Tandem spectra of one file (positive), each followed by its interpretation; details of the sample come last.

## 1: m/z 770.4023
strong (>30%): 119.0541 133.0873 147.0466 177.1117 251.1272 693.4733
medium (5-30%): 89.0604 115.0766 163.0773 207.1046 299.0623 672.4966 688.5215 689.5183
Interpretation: Small ions: 89.0604 C4H9O2+. Commonly read as 89.0604 (polyethylene glycol unit), though other structures fit. Eluted at 6.0 min.

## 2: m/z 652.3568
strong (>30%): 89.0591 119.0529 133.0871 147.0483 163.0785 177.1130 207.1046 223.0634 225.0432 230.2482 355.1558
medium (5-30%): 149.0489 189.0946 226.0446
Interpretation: Ion formula probably C30H54NO14+. The call may need more than this one scan. Eluted at 5.3 min.

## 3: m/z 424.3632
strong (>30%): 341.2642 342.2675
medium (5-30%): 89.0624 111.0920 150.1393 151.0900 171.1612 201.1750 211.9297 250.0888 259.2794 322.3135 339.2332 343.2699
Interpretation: Small ions: 111.0920 C6H11N2+. Eluted at 5.7 min.

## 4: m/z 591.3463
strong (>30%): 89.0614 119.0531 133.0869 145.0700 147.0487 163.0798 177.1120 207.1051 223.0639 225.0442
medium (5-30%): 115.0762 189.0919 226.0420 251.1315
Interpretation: Small ions: 115.0762 C6H11O2+. Eluted at 6.4 min.

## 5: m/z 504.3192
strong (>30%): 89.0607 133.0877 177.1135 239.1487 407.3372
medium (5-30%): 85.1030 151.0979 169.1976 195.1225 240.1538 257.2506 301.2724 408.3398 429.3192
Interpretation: Small ions: 89.0607 C4H9O2+. Commonly read as 89.0607 (polyethylene glycol unit), though other structures fit. Eluted at 5.7 min.

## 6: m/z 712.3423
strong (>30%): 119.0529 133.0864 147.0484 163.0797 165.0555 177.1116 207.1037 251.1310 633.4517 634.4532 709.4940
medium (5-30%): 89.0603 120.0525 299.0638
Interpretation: Small ions: 89.0603 C4H9O2+. Commonly read as 89.0603 (polyethylene glycol unit), though other structures fit. Eluted at 6.7 min.

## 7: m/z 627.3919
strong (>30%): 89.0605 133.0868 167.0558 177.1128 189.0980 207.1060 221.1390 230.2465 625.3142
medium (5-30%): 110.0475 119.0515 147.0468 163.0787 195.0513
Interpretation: Small ions: 89.0605 C4H9O2+. Commonly read as 89.0605 (polyethylene glycol unit), though other structures fit. Eluted at 5.2 min.

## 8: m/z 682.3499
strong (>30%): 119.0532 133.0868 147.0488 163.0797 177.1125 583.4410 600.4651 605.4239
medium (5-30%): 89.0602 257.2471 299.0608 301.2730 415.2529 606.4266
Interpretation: Small ions: 89.0602 C4H9O2+. Commonly read as 89.0602 (polyethylene glycol unit), though other structures fit. Eluted at 6.0 min.

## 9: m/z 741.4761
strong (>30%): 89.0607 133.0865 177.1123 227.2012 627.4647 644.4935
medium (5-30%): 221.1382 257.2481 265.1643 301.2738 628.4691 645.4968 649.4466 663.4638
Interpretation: Small ions: 89.0607 C4H9O2+. Commonly read as 89.0607 (polyethylene glycol unit), though other structures fit. Eluted at 6.1 min.

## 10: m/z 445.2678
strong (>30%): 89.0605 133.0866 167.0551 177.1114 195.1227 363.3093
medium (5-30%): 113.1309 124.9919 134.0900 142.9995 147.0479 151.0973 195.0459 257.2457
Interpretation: Small ions: 89.0605 C4H9O2+. Commonly read as 89.0605 (polyethylene glycol unit), though other structures fit. Eluted at 5.8 min.

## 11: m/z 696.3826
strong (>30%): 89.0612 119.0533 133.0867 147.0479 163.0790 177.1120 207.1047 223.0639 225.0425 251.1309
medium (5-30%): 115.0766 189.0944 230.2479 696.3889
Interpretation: Unknown. Eluted at 5.3 min.

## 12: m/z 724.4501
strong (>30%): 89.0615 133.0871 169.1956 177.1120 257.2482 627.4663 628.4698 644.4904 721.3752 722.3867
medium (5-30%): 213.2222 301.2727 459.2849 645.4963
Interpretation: Small ions: 169.1956 C12H25+. Eluted at 6.1 min.

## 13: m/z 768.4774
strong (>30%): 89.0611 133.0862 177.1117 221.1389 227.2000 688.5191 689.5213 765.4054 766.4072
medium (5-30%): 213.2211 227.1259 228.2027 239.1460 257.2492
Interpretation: Precursor loses SO3 to 688.5191. Eluted at 6.1 min.

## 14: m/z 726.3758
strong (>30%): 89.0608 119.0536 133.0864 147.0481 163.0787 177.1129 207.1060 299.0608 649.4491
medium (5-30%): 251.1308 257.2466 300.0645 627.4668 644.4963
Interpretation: Small ions: 89.0608 C4H9O2+. Commonly read as 89.0608 (polyethylene glycol unit), though other structures fit. Eluted at 6.0 min.

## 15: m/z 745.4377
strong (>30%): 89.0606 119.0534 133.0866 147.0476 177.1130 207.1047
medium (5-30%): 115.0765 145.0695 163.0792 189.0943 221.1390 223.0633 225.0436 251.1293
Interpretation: Small ions: 89.0606 C4H9O2+. Commonly read as 89.0606 (polyethylene glycol unit), though other structures fit. Eluted at 6.3 min.

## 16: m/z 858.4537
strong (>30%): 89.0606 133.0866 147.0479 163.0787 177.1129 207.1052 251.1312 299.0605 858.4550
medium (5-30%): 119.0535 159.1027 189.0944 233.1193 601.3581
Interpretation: Small ions: 89.0606 C4H9O2+. Commonly read as 89.0606 (polyethylene glycol unit), though other structures fit. Eluted at 6.0 min.

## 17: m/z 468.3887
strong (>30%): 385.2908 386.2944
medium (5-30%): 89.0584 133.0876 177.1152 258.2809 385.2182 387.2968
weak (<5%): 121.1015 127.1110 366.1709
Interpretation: Ion formula probably C24H54NO7+. The call may need more than this one scan. Much of the strong signal is not assigned to this ion. Eluted at 5.8 min.

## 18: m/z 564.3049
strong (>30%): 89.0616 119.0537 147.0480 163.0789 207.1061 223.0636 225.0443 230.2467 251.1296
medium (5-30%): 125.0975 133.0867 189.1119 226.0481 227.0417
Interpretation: Not annotated. Eluted at 5.3 min.

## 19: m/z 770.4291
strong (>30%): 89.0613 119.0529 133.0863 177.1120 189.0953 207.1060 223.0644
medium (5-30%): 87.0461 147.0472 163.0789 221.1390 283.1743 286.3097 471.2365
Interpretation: Unassigned. Eluted at 6.4 min.

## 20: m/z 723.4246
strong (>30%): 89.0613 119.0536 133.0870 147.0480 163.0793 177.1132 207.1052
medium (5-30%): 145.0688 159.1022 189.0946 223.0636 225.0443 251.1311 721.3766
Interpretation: Small ions: 159.1022 C8H15O3+. Eluted at 6.4 min.

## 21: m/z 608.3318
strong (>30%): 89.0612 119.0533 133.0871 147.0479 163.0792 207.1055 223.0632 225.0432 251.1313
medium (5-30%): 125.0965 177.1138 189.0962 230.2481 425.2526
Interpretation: Ion formula probably C29H46N5O9+. The call may need more than this one scan. Eluted at 5.3 min.
Peak formulas, by exact mass: 230.2481: C14H32NO+; 225.0432: C13H7NO3+•; 223.0632: C14H9NO2+•; 125.0965: C8H13O+

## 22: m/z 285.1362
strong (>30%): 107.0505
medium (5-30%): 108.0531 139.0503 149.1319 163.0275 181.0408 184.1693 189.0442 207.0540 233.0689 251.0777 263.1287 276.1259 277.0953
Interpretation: Small ions: 149.1319 C11H17+, 139.0503 C6H7N2O2+. Ranked ion formulas (unconfirmed): C14H22ClN2O2+, score 0.18. Eluted at 3.6 min.

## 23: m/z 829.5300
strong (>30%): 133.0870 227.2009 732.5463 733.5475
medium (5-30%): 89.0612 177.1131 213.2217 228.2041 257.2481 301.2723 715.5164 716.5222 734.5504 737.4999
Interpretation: No confident match or formula. Eluted at 6.1 min.

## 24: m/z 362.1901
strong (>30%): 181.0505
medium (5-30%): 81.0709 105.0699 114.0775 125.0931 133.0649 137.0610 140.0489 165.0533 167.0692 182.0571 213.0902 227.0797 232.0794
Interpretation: Small ions: 105.0699 C8H9+, 81.0709 C6H9+. Eluted at 2.9 min.

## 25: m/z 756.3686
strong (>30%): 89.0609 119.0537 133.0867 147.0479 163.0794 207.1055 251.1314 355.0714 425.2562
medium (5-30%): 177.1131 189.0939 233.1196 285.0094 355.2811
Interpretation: No confident match or formula. Eluted at 6.7 min.

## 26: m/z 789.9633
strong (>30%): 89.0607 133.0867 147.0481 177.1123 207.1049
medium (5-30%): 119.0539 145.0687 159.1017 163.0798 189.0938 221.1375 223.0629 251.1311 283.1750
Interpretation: Small ions: 89.0607 C4H9O2+. Commonly read as 89.0607 (polyethylene glycol unit), though other structures fit. Eluted at 6.3 min.

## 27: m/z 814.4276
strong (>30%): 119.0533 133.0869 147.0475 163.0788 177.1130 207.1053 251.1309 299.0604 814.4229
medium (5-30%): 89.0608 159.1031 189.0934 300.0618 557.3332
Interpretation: Small ions: 89.0608 C4H9O2+. Commonly read as 89.0608 (polyethylene glycol unit), though other structures fit. Eluted at 6.0 min.

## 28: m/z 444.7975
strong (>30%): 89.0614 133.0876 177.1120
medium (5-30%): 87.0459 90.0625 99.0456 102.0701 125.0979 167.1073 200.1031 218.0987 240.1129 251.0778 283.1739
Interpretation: No annotation. Eluted at 4.0 min.

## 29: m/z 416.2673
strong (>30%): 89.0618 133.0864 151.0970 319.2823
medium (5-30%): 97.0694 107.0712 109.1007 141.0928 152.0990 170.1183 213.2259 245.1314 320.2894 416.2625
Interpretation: Small ions: 170.1183 C9H16NO2+, 109.1007 C8H13+, 107.0712 C4H11O3+. Eluted at 5.6 min.

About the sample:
Source: Homo sapiens
Mass spectrometer: maXis
Material: hand skin swab
Side: Left
Clinical group: transplant recipients, chronic illness
Time: lab visit
Treatment: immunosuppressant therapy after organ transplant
Extract: methanol 100%
Method: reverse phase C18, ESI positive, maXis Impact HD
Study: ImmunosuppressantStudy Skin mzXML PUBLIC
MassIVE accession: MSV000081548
